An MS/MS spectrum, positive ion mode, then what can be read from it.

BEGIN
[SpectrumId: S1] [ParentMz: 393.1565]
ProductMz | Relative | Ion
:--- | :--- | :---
393.1549 | 8379 | precursor
375.1845 | 10000 | 
329.1766 | 8040 | 
315.1609 | 7644 | C19H23O4+ (CH2O4 lost)
123.0814 | 8172 | 
119.0864 | 9134 | C9H11+
109.0656 | 7483 | C7H9O+
107.0864 | 9257 | C8H11+
83.0502 | 9035 | C5H7O+
81.0711 | 7595 | C6H9+
END
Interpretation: Ion formula probably C20H25O8+. Estimated probability 0.56. Elutes at 7.3 min.

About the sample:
Source given for the study: environmental samples
Preparation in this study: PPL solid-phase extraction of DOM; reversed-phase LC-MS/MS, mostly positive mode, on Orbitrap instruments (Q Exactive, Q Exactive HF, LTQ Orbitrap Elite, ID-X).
Extract: PPL solid-phase extraction
Material: algae extract 45% in marine DOM
Method: laboratory 12
Title: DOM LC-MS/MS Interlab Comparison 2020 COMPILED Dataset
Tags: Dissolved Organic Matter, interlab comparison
